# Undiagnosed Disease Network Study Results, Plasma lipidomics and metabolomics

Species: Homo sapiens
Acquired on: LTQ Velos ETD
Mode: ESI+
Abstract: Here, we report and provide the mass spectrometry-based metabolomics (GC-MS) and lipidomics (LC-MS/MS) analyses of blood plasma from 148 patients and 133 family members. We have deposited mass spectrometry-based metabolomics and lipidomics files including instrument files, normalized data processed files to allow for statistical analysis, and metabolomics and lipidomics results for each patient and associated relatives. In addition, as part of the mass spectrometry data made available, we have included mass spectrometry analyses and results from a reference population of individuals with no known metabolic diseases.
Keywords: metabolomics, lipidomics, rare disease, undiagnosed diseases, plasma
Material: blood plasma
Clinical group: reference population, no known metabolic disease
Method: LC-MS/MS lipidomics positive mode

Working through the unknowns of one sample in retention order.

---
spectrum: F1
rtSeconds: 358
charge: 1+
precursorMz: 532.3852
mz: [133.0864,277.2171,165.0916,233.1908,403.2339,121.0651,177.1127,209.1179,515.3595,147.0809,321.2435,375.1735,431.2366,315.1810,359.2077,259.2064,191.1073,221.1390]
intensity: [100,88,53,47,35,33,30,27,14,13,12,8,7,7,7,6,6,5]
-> Likely CC(C)(C)CC(C)(C)c1ccc(OCCOCCOCCOCCOCCOCCOCCO)cc1 (C28H50O8, [M+NH4]+). Likely class: Benzene and substituted derivatives. Estimated probability 0.73.
Fragment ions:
- 515.3595: C28H51O8+ (NH3 lost)
- 403.2339: C20H35O8+ (C8H19N lost)
- 359.2077: C18H31O7+ (C10H23NO lost)
- 315.1810: C16H27O6+
- 277.2171: C18H29O2+
- 259.2064: C18H27O+
- 233.1908: C16H25O+
- 209.1179: C12H17O3+
- 191.1073: C12H15O2+
- 165.0916: C10H13O2+
- 147.0809: C10H11O+
- 121.0651: C8H9O+
Chance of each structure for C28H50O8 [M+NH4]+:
- 73% CC(C)(C)CC(C)(C)c1ccc(OCCOCCOCCOCCOCCOCCOCCO)cc1
- 27% something else

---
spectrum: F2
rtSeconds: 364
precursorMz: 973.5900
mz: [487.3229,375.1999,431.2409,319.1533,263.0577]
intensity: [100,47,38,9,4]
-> Best ion formula, uncertain: C58H87O8P2+. This scan alone may not settle the call. Estimated probability 0.82.
Fragment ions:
- 487.3229: C33H43O3+
Chance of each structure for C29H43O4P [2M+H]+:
- 30% CC(C)(C)c1cc2c(c(C(C)(C)C)c1)OP(=O)(O)Oc1c(cc(C(C)(C)C)cc1C(C)(C)C)C2
- 70% something else

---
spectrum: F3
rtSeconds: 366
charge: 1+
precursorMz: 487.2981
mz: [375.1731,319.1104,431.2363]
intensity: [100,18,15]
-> Tentatively CC(C)(C)c1cc2c(c(C(C)(C)C)c1)OP(=O)(O)Oc1c(cc(C(C)(C)C)cc1C(C)(C)C)C2 (C29H43O4P, [M+H]+). Likely class: Organic phosphoric acids and derivatives. Estimated probability 0.54.
Fragment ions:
- 431.2363: C25H36O4P+ (C4H8 lost)
- 375.1731: C21H28O4P+ (C8H16 lost)
- 319.1104: C17H20O4P+ (C12H24 lost)
Chance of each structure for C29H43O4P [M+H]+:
- 54% CC(C)(C)c1cc2c(c(C(C)(C)C)c1)OP(=O)(O)Oc1c(cc(C(C)(C)C)cc1C(C)(C)C)C2
- 4% CC(C)(C)c1ccc2c(C(C)(C)C)c1Cc1c(C(C)(C)C)ccc(c1C(C)(C)C)OP(=O)(O)O2
- 4% COP1(=O)Oc2c(cc(C(C)(C)C)cc2C(C)(C)C)-c2cc(C(C)(C)C)cc(C(C)(C)C)c2O1
- 4% CC(C)(C)c1cc2c(c(C(C)(C)C)c1)Cc1c(cc(C(C)(C)C)cc1C(C)(C)C)OP(=O)(O)O2
- 34% something else

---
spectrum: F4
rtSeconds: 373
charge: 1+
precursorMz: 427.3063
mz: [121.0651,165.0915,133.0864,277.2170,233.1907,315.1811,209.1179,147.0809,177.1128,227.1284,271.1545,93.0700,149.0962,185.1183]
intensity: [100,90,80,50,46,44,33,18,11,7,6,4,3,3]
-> Tentatively CC(C)(C)CC(C)(C)c1ccc(OCCOCCOCCOCCOCCO)cc1 (C24H42O6, [M+H]+). Likely class: Benzene and substituted derivatives. Estimated probability 0.69.
Fragment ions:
- 315.1811: C16H27O6+ (C8H16 lost)
- 277.2170: C18H29O2+ (C6H14O4 lost)
- 271.1545: C14H23O5+ (C10H20O lost)
- 233.1907: C16H25O+ (C8H18O5 lost)
- 227.1284: C12H19O4+
- 209.1179: C12H17O3+
- 165.0915: C10H13O2+
- 147.0809: C10H11O+
- 121.0651: C8H9O+
Chance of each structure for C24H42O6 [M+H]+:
- 69% CC(C)(C)CC(C)(C)c1ccc(OCCOCCOCCOCCOCCO)cc1
- 4% CCCCCC(C)(C)c1ccc(OCCOCCOCCOCCOCCO)cc1
- 27% something else

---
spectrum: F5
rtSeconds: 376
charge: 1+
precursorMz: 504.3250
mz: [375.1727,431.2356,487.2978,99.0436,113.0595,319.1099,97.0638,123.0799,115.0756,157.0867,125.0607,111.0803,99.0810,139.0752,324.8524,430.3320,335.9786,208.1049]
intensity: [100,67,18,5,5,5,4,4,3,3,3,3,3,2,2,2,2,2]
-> Best ion formula, uncertain: C29H47NO4P+. Estimated probability 0.59.
Fragment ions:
- 487.2978: C29H44O4P+ (NH3 lost)
- 431.2356: C25H36O4P+ (C4H11N lost)
- 375.1727: C21H28O4P+ (C8H19N lost)
- 319.1099: C17H20O4P+ (C12H27N lost)
Chance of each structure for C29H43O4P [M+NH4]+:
- 47% CC(C)(C)c1cc2c(c(C(C)(C)C)c1)OP(=O)(O)Oc1c(cc(C(C)(C)C)cc1C(C)(C)C)C2
- 53% something else

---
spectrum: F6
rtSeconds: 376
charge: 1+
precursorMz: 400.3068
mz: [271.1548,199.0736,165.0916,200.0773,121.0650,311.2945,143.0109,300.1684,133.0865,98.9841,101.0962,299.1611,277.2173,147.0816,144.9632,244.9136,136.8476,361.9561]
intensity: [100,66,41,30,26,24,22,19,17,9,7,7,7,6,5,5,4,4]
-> Likely Triton X-45(n=4), CC(C)(C)CC(C)(C)c1ccc(OCCOCCOCCOCCO)cc1 (C22H38O5, [M+NH4]+). Likely class: Benzene and substituted derivatives. Estimated probability 0.71.
Fragment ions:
- 311.2945: C20H39O2+ (C2H3NO3 lost)
- 271.1548: C14H23O5+ (C8H19N lost)
- 165.0916: C10H13O2+
- 147.0816: C10H11O+
- 121.0650: C8H9O+
- 101.0962: C6H13O+
Chance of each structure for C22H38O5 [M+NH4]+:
- 71% Triton X-45(n=4), CC(C)(C)CC(C)(C)c1ccc(OCCOCCOCCOCCO)cc1
- 29% something else

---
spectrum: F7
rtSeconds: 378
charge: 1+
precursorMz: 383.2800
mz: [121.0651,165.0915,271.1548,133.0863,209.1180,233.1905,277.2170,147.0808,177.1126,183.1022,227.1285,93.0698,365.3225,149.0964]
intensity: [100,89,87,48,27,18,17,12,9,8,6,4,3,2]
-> Likely Triton X-45(n=4), CC(C)(C)CC(C)(C)c1ccc(OCCOCCOCCOCCO)cc1 (C22H38O5, [M+H]+). Likely class: Benzene and substituted derivatives. Estimated probability 0.75.
Fragment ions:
- 277.2170: C18H29O2+ (C4H10O3 lost)
- 271.1548: C14H23O5+ (C8H16 lost)
- 233.1905: C16H25O+ (C6H14O4 lost)
- 227.1285: C12H19O4+ (C10H20O lost)
- 209.1180: C12H17O3+ (C10H22O2 lost)
- 183.1022: C10H15O3+
- 165.0915: C10H13O2+
- 147.0808: C10H11O+
- 121.0651: C8H9O+
Chance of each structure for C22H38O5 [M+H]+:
- 75% Triton X-45(n=4), CC(C)(C)CC(C)(C)c1ccc(OCCOCCOCCOCCO)cc1
- 25% something else

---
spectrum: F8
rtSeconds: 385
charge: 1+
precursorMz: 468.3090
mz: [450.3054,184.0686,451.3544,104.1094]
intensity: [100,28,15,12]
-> Composition C22H47NO7P+; not identified further.

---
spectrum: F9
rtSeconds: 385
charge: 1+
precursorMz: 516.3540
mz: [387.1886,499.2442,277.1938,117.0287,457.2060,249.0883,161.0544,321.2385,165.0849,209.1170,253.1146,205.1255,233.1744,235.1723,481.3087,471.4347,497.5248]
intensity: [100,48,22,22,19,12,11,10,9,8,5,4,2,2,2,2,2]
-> Composition C27H50NO8+; not identified further. This scan alone may not settle the call.

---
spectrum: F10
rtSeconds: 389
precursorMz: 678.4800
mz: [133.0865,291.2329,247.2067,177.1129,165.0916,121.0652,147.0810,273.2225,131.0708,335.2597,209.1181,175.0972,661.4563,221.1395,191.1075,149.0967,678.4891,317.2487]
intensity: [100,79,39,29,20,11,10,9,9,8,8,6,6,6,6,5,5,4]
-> Tentatively CCCCCCCCCc1ccc(OCCOCCOCCOCCOCCOCCOCCOCCOCCOCCO)cc1 or a related isomer (C35H64O11, [M+NH4]+). Likely class: Phenol ethers. Estimated probability 0.53.
Fragment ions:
- 661.4563: C35H65O11+ (NH3 lost)
- 335.2597: C21H35O3+
- 291.2329: C19H31O2+
- 273.2225: C19H29O+
- 247.2067: C17H27O+
- 221.1395: C10H21O5+
- 209.1181: C12H17O3+
- 191.1075: C12H15O2+
- 177.1129: C8H17O4+
- 175.0972: C8H15O4+
- 165.0916: C10H13O2+
- 149.0967: C10H13O+
- 147.0810: C10H11O+
- 133.0865: C6H13O3+
- 131.0708: C6H11O3+
- 121.0652: C8H9O+
Chance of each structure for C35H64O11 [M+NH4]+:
- 34% CCCCCCCCCc1ccc(OCCOCCOCCOCCOCCOCCOCCOCCOCCOCCO)cc1
- 6% CC(C)CC(C)CC(C)c1ccc(OCCOCCOCCOCCOCCOCCOCCOCCOCCOCCO)cc1
- 6% CCC(C)CCC(CC)c1ccc(OCCOCCOCCOCCOCCOCCOCCOCCOCCOCCO)cc1
- 4% CCCCCCC(C)(C)c1ccc(OCCOCCOCCOCCOCCOCCOCCOCCOCCOCCO)cc1
- 3% CC(C)CCCCCCc1ccc(OCCOCCOCCOCCOCCOCCOCCOCCOCCOCCO)cc1
- 47% something else

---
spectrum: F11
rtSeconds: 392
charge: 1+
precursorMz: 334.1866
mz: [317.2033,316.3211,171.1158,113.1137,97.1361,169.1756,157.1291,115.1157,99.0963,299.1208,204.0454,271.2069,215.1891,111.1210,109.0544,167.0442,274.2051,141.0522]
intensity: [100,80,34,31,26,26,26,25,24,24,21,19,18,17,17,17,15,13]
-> Best ion formula, uncertain: C15H28NO7+. This scan alone may not settle the call. Much of the strong signal is not assigned to this ion.

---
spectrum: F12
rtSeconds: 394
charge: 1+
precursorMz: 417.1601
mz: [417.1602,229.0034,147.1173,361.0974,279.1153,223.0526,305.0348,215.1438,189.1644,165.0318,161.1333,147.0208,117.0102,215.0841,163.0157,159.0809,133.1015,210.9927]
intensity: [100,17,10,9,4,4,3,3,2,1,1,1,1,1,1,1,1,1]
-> Tentatively CC(C)(C)c1ccc(OP2OCC3(COP(O)OC3)CO2)c(C(C)(C)C)c1 or a related isomer (C19H30O6P2, [M+H]+). Estimated probability 0.51.
Fragment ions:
- 417.1602: precursor
- 361.0974: C15H23O6P2+ (C4H8 lost)
- 305.0348: C11H15O6P2+ (C8H16 lost)
- 279.1153: C15H20O3P+ (C4H11O3P lost)
- 229.0034: C5H11O6P2+ (C14H20 lost)
- 223.0526: C11H12O3P+ (C8H19O3P lost)
- 215.1438: C15H19O+
- 215.0841: C10H16O3P+
- 189.1644: C14H21+
- 161.1333: C12H17+
- 159.0809: C11H11O+
- 147.1173: C11H15+
- 147.0208: C5H8O3P+
Chance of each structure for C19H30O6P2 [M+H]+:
- 35% CC(C)(C)c1ccc(OP2OCC3(COP(O)OC3)CO2)c(C(C)(C)C)c1
- 65% something else

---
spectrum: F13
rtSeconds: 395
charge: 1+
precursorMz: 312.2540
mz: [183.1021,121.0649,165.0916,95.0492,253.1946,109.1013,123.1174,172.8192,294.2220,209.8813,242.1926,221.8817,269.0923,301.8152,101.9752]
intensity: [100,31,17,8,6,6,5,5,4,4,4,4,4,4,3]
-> Likely NP-40, CC(C)(C)CC(C)(C)c1ccc(OCCOCCO)cc1 (C18H30O3, [M+NH4]+). Estimated probability 0.74.
Fragment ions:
- 183.1021: C10H15O3+ (C8H19N lost)
- 165.0916: C10H13O2+ (C8H21NO lost)
- 123.1174: C9H15+ (C9H19NO3 lost)
- 121.0649: C8H9O+ (C10H25NO2 lost)
- 109.1013: C8H13+
- 95.0492: C6H7O+
Chance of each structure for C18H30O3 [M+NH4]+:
- 74% NP-40, CC(C)(C)CC(C)(C)c1ccc(OCCOCCO)cc1
- 26% something else

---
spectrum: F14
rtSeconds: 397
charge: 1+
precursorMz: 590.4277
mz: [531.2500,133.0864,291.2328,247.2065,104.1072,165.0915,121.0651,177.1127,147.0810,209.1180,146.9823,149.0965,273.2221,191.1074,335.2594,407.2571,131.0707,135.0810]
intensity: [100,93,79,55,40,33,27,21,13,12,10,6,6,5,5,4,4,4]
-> Composition C31H60NO9+; not identified further. Likely class: Phenol ethers. Estimated probability 0.98.
Fragment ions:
- 291.2328: C19H31O2+
- 273.2221: C19H29O+
- 247.2065: C17H27O+
- 209.1180: C12H17O3+
- 191.1074: C12H15O2+
- 165.0915: C10H13O2+
- 149.0965: C10H13O+
- 147.0810: C10H11O+
- 131.0707: C6H11O3+
- 121.0651: C8H9O+

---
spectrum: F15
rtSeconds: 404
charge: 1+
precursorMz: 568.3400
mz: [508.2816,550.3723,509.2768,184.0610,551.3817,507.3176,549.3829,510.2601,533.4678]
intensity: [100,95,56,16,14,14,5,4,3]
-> Composition C30H51NO7P+; not identified further. This scan alone may not settle the call.

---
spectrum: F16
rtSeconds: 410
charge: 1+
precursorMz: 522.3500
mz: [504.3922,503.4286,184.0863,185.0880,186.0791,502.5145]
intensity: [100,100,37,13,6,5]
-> Best ion formula, uncertain: C26H51NO7P+. The selected precursor is its M+2 isotope peak.

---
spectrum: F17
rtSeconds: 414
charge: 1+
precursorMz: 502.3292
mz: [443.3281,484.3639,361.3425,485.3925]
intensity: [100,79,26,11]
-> Best ion formula, uncertain: C26H49NO6P+. This scan alone may not settle the call.

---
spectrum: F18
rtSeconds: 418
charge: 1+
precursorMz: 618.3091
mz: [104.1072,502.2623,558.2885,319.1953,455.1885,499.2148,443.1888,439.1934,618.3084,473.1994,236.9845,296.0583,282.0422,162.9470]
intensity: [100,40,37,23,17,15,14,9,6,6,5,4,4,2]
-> Precursor loses C2H4O2 to 558.2885. By mass alone: 104.1072 C5H14NO+. Commonly read as 104.1072 (choline), though other structures fit. No confident formula. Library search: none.

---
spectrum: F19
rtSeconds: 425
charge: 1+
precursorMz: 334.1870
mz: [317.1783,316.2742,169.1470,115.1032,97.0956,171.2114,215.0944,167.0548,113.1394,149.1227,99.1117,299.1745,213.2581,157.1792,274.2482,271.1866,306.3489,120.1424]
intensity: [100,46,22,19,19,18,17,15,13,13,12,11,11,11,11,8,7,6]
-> Composition C15H28NO7+; not identified further. This scan alone may not settle the call.

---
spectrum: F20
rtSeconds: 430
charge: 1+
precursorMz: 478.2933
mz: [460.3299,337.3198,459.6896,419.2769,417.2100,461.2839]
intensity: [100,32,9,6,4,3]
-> Composition C23H45NO7P+; not identified further. This scan alone may not settle the call. Much of the strong signal is not assigned to this ion.

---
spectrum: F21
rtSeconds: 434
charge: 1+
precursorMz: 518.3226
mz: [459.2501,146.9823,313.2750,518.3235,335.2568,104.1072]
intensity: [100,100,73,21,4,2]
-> A weak lead: LPC 16:0, C24H50NO7P, [M+Na]+. Estimated probability 0.64.
Fragment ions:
- 518.3235: precursor
- 459.2501: C21H41NaO7P+ (C3H9N lost)
- 313.2750: C19H37O3+
- 146.9823: C2H5NaO4P+

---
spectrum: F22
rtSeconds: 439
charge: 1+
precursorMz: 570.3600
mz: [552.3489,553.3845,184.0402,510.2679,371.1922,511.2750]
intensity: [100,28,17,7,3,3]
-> Precursor loses H2O to 552.3489. Tentative formulas, best first: C37H48NO4+ (57% of fragment height). If right, neutral C37H47NO4, [M+H]+. Assuming C37H48NO4+: assigned ions: 552.3489 C37H46NO3+, 184.0402 C11H6NO2+. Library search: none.

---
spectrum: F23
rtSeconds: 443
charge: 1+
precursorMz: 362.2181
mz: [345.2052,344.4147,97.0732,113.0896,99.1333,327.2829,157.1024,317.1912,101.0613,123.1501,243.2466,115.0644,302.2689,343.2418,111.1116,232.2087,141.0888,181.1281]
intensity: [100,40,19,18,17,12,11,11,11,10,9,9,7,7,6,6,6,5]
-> Composition C17H32NO7+; not identified further. This scan alone may not settle the call. Much of the strong signal is not assigned to this ion.

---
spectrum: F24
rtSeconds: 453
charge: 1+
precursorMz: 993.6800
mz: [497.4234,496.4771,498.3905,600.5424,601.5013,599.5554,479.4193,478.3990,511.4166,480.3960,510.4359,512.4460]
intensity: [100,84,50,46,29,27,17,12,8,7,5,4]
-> Composition C48H101N2O14P2+; not identified further. The selected precursor is its M+2 isotope peak. Estimated probability 0.90.

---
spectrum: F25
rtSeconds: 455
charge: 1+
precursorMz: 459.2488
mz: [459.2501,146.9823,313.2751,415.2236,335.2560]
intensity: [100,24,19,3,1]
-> Tentatively C=COP(=O)(O)OCC(O)COC(=O)CCCCCCCCCCCCCCC or a related isomer (C21H41O7P, [M+Na]+). Likely class: Glycerophospholipids. Estimated probability 0.51.
Fragment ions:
- 459.2501: precursor
- 313.2751: C19H37O3+ (C2H4NaO4P lost)
- 146.9823: C2H5NaO4P+
Chance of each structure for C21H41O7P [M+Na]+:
- 25% C=COP(=O)(O)OCC(O)COC(=O)CCCCCCCCCCCCCCC
- 10% CCCCCCCCCCCCCCCC(=O)OCC(O)COP1(=O)OCCO1 (in silico)
- 65% something else
